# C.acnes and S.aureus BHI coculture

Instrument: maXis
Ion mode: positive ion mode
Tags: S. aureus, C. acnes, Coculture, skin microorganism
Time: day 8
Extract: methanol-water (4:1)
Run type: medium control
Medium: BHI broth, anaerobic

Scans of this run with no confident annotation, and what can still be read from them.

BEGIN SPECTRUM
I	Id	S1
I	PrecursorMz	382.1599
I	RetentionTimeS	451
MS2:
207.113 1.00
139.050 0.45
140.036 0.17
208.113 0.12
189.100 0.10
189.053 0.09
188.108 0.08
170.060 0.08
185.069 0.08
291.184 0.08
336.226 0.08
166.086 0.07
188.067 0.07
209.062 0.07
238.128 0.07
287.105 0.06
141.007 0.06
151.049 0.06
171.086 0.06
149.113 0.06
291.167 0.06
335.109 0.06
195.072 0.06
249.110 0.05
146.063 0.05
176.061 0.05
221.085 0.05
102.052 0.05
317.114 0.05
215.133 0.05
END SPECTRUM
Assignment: By mass alone: 171.086 C6H11N4O2+, 139.050 C6H7N2O2+. No formula scored well. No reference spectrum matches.

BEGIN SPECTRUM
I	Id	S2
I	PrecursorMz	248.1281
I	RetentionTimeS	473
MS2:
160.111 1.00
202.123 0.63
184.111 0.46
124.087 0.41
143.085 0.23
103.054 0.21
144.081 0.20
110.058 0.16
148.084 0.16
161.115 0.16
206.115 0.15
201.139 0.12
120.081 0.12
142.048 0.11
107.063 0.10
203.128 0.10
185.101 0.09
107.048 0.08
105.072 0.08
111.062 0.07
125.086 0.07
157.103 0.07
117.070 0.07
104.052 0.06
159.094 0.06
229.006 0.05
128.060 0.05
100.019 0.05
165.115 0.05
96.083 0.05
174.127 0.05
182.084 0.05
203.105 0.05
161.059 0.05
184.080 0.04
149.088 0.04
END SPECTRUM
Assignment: Mass differences fit CH2O2 + H2O to 184.111. By mass alone: 160.111 C11H14N+, 143.085 C11H11+, 117.070 C9H9+, 103.054 C8H7+. No formula scored well. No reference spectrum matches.

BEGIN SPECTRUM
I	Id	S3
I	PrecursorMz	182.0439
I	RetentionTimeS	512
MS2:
154.051 1.00
136.038 0.71 <C7H6NO2+ (loss of CH2O2)>
108.044 0.63 <C6H6NO+ (loss of C2H2O3)>
155.052 0.15
137.044 0.08
126.051 0.07
109.047 0.07
182.044 0.06 <C8H8NO4+ (precursor)>
164.073 0.05
150.058 0.05
156.052 0.05
138.128 0.03
126.090 0.03
END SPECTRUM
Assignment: Tentative composition C8H8NO4+. The call may need more than this one scan. (p = 0.62)

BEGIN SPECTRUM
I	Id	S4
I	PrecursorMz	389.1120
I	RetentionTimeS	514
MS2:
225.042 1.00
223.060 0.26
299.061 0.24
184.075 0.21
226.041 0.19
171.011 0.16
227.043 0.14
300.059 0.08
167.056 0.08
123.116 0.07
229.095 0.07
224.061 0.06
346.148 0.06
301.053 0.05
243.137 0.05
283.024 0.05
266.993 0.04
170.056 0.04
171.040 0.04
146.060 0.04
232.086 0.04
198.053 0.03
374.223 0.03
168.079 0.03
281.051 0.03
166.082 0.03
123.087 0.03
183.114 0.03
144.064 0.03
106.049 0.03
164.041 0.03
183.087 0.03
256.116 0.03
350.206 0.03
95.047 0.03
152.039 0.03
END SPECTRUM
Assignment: Tentative composition C22H17N2O5+.

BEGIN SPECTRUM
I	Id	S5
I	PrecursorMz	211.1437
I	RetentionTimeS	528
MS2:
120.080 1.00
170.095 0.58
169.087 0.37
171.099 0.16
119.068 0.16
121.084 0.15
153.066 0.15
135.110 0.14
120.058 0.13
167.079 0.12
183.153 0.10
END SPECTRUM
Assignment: The ion is C11H19N2O2+.

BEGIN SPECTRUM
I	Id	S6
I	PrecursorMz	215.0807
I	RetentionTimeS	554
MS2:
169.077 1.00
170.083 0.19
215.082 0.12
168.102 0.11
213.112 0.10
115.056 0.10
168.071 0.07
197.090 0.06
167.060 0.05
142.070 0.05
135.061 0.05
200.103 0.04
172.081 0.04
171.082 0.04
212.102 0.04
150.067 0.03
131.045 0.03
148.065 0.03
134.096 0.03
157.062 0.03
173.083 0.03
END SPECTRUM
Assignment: The ion is C12H11N2O2+. A better scan would help confirm this.

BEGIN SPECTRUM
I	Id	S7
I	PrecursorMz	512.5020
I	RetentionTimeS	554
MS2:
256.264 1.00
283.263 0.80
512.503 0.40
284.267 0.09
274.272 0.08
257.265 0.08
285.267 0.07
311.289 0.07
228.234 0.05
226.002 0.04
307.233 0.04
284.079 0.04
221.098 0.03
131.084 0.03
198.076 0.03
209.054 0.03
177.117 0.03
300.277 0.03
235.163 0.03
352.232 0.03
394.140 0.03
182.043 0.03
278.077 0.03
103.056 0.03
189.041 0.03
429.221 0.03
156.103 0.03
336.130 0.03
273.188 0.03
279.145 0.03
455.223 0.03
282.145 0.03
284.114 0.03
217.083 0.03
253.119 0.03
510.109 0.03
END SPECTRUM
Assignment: The ion is C32H66NO3+. A better scan would help confirm this.

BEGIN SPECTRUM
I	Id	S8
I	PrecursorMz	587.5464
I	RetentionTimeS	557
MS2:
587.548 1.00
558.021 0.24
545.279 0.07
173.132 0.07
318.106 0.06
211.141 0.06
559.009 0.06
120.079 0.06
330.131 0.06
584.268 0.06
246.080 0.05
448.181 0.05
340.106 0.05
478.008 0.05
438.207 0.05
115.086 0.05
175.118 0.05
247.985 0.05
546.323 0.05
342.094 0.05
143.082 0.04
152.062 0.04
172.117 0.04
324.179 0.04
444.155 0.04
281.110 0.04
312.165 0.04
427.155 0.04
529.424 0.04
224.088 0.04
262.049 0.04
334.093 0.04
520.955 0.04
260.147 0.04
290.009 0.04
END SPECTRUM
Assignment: The ion is C36H72N2NaO2+. Another ion of the same compound would help confirm this.

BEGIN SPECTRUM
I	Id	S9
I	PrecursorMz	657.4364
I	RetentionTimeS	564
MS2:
267.122 1.00 <C14H19O5+>
323.185 0.82 <C18H27O5+>
415.172 0.21 <C23H27O7+>
471.234 0.21 <C27H35O7+>
163.111 0.21 <C11H15O+>
527.299 0.18 <C31H43O7+>
268.125 0.17
149.061 0.14
219.173 0.14 <C15H23O+>
324.189 0.14
161.081 0.10
433.189 0.10
434.196 0.07
416.175 0.06
528.299 0.05
393.087 0.05
327.095 0.05
181.027 0.05
472.237 0.04
107.050 0.04
165.119 0.04
162.088 0.04
379.243 0.04
655.300 0.04
164.119 0.04
121.083 0.03
245.107 0.03
285.130 0.03
215.143 0.03
276.117 0.03
301.074 0.03
217.089 0.03
639.440 0.03
309.142 0.03
327.988 0.03
130.072 0.03
END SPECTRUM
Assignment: Tentatively CC(C)(C)c1cc(CCC(=O)OCC(CO)(CO)COC(=O)CCc2cc(C(C)(C)C)c(O)c(C(C)(C)C)c2)cc(C(C)(C)C)c1O (C39H60O8, [M+H]+). Class: Benzene and substituted derivatives. (p = 0.63).
Chance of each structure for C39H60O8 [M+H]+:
- CC(C)(C)c1cc(CCC(=O)OCC(CO)(CO)COC(=O)CCc2cc(C(C)(C)C)c(O)c(C(C)(C)C)c2)cc(C(C)(C)C)c1O (0.63)
- CC(C)(C)c1cc(CCC(=O)OCC(C)(COC(=O)CCc2cc(C(C)(C)C)c(O)c(C(C)(C)C)c2)C(O)O)cc(C(C)(C)C)c1O (0.07)
- none of these (0.30)

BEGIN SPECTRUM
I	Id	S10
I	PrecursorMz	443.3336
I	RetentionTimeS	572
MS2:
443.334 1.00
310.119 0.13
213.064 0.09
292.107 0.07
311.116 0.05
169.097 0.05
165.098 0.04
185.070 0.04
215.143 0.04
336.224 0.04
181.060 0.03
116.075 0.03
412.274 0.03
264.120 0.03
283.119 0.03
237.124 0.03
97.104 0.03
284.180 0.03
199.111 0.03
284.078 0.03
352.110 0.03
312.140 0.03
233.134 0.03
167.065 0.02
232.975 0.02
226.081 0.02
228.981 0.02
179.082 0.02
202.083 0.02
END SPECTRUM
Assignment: The ion is C23H48NaO6+. Another ion of the same compound would help confirm this.

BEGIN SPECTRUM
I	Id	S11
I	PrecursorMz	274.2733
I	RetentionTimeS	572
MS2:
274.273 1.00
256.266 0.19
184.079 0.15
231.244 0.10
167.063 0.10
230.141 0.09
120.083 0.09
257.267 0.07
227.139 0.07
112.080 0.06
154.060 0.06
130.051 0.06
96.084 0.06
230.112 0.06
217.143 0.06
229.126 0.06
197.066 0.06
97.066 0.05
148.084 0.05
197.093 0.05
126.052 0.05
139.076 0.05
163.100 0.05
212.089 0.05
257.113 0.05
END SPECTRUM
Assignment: Tentative composition C16H36NO2+. A better scan would help confirm this.

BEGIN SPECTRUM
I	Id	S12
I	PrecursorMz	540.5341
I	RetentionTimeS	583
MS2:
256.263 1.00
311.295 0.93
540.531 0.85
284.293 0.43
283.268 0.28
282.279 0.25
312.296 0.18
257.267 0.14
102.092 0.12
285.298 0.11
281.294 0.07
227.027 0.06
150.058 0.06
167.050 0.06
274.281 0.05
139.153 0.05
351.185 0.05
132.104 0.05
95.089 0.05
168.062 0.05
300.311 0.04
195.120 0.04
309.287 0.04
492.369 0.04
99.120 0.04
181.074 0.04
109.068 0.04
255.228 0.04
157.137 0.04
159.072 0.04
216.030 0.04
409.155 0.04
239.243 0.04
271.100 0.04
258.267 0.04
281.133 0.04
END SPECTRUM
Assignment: Tentative composition C34H70NO3+. A better scan would help confirm this.

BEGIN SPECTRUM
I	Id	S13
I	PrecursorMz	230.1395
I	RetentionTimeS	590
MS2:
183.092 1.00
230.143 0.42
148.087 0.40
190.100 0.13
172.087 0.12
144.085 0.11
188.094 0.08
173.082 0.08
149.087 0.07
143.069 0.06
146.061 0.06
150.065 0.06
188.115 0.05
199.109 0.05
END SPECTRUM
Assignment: Tentative composition C12H16N5+. Another ion of the same compound would help confirm this.

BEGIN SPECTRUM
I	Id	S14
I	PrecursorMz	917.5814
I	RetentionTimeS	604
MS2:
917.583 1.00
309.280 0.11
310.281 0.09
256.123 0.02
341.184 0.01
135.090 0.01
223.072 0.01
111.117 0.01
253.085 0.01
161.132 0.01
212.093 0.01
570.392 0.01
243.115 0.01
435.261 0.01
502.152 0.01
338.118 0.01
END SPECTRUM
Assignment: By mass alone: 161.132 C12H17+, 111.117 C8H15+. No formula scored well. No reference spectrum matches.

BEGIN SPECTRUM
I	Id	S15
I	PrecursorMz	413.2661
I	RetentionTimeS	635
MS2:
413.266 1.00 <C24H38NaO4+ (precursor)>
189.015 0.87 <C8H6NaO4+>
301.141 0.77 <C16H22NaO4+>
302.146 0.19
119.086 0.10 <C9H11+>
167.037 0.09
202.072 0.09
102.092 0.08
185.040 0.07
270.135 0.07
351.186 0.07
116.071 0.07
230.025 0.07
111.080 0.07 <C7H11O+>
397.065 0.06
377.229 0.06
152.103 0.06
253.101 0.06
189.080 0.06
194.075 0.06
118.062 0.06
165.093 0.06
193.062 0.06
291.166 0.06
398.883 0.05
299.057 0.05
119.057 0.05
224.125 0.05
END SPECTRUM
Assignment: [M+Na]+ of C24H38O4; a weak lead is Dioctyl Phthalate, CCCCCCCCOC(=O)c1ccccc1C(=O)OCCCCCCCC or something close to it. (p = 0.69).
Chance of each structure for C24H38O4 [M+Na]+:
- Dioctyl Phthalate, CCCCCCCCOC(=O)c1ccccc1C(=O)OCCCCCCCC (0.45)
- Diisooctyl phthalate, CC(C)CCCCCOC(=O)c1ccccc1C(=O)OCCCCCC(C)C (0.07)
- none of these (0.48)

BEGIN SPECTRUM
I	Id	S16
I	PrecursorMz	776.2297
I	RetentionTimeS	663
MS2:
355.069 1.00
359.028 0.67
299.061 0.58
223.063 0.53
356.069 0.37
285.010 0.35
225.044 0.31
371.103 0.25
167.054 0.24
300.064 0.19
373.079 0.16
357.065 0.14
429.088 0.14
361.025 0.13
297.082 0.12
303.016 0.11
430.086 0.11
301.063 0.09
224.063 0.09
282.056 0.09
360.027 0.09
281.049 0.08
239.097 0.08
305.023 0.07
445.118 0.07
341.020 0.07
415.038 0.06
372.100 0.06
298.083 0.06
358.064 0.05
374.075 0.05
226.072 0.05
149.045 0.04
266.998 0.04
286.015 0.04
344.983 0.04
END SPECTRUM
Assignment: Reads as siloxane background ion. (p = 0.95)
